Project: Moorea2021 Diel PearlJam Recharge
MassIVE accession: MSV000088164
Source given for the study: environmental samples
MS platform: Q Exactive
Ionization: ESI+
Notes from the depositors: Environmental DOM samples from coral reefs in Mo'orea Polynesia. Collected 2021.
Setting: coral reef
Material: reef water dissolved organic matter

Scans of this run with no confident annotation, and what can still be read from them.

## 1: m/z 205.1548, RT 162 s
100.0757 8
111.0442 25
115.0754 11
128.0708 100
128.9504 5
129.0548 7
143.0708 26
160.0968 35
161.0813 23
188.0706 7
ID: Likely formula C9H17NO3 ([M+NH4]+, ion C9H21N2O3+). Confidence 0.76.
Possible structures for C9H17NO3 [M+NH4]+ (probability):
7-(dimethylamino)-7-oxoheptanoic acid, CN(C)C(=O)CCCCCC(=O)O: 13%
something else: 87%
Peak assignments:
100.0757 = C5H10NO+ (loss of C4H11NO2)
111.0442 = C6H7O2+ (loss of C3H14N2O)
115.0754 = C6H11O2+ (loss of C3H10N2O)
128.0708 = C6H10NO2+ (loss of C3H11NO)
160.0968 = C7H14NO3+ (loss of C2H7N)

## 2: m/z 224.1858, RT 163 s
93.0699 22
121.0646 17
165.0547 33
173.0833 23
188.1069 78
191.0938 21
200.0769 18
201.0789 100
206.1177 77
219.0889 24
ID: No confident formula. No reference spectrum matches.

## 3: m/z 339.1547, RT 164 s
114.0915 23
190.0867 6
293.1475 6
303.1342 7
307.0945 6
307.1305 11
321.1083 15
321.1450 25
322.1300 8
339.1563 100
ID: Ion formula probably C16H23N2O6+. Confidence 0.78.
Peak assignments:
114.0915 = C6H12NO+
190.0867 = C11H12NO2+ (loss of C5H11NO4)
303.1342 = C16H19N2O4+ (loss of 2 H2O)
321.1450 = C16H21N2O5+ (loss of H2O)
322.1300 = C16H20NO6+ (loss of NH3)
339.1563 = C16H23N2O6+ (precursor)
